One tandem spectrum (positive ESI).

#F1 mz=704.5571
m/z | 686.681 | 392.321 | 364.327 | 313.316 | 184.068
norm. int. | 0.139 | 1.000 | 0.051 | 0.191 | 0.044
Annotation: The ion is C39H79NO7P+. A better scan would help confirm this. Much of the strong signal is not assigned to this ion. tR 3609 s.

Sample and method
Organism: Homo sapiens
MS platform: LTQ Orbitrap Velos
Time: 48 h
Method: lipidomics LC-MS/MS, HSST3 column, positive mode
Material: primary lung fibroblasts
Treatment: mock infection (control)
Dataset: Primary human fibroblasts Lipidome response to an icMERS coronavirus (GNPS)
